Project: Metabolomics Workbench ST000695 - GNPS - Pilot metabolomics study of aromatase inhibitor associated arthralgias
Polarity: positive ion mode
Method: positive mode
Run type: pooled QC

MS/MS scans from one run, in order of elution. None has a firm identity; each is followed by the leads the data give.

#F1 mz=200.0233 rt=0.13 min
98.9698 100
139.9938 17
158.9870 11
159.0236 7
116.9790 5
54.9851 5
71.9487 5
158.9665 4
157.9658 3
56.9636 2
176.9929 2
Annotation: Probably not a sample metabolite as such: calcium adduct ion, CaC6H10NO4+. A better scan would help confirm this.

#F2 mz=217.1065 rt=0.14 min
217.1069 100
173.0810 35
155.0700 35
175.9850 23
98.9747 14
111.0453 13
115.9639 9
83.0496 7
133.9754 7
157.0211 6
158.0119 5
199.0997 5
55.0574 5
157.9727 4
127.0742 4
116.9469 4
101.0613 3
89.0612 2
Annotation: Tentatively Lactone G (AA-DEG), O=C1CCCCC(=O)OCCOCCO1 (C10H16O5, [M+H]+).

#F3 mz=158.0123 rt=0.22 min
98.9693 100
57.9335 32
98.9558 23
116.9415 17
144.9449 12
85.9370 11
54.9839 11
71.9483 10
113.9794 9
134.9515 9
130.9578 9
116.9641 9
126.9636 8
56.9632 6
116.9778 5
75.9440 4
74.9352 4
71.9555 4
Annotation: Likely inorganic or metal-containing ion.

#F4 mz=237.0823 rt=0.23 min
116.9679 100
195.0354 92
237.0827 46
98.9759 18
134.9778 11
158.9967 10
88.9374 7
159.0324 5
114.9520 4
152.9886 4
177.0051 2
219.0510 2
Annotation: Probably not a sample metabolite as such: calcium adduct ion, CaC8H21O3S+.

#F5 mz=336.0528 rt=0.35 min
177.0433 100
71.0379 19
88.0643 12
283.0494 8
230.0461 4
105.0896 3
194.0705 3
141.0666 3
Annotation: Likely metal adduct ion.

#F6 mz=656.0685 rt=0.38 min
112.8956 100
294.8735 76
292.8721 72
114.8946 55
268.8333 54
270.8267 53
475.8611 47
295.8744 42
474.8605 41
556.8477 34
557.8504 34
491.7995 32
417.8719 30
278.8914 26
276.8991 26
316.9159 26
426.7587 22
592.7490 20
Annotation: Likely inorganic or metal-containing ion.

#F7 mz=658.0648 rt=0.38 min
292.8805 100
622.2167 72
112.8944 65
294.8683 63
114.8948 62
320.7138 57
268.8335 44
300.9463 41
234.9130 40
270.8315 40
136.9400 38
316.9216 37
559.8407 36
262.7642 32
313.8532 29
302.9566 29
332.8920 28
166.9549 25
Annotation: Likely inorganic or metal-containing ion.

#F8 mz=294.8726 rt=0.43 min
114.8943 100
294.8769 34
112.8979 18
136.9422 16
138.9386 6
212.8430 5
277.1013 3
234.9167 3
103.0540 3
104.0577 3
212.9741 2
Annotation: Likely inorganic or metal-containing ion.

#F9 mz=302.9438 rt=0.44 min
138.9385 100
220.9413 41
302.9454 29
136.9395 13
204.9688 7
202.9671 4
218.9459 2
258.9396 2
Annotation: Likely inorganic or metal-containing ion.

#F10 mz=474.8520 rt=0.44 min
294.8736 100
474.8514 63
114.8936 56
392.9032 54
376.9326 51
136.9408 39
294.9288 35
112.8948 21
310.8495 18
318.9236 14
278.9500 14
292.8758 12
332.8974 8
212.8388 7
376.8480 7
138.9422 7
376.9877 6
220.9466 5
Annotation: Likely inorganic or metal-containing ion.

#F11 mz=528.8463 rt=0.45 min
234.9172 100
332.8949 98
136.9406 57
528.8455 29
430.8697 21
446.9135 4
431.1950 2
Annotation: Likely inorganic or metal-containing ion.

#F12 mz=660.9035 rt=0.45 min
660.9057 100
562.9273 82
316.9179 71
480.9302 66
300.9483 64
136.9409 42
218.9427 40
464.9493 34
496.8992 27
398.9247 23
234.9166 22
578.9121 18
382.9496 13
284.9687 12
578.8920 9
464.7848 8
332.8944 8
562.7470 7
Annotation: Likely inorganic or metal-containing ion.

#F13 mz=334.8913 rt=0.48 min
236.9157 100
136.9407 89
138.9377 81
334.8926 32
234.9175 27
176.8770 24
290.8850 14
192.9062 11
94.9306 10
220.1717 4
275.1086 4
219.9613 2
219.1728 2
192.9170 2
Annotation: Likely inorganic or metal-containing ion.

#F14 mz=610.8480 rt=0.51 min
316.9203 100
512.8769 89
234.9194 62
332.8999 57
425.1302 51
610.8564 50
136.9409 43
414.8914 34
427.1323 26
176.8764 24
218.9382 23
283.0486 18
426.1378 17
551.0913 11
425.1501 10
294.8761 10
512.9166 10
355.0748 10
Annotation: Likely inorganic or metal-containing ion.

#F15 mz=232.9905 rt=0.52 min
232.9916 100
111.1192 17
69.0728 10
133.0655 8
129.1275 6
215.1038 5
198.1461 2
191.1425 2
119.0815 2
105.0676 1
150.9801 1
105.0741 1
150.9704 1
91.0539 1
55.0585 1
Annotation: No confident match or formula.
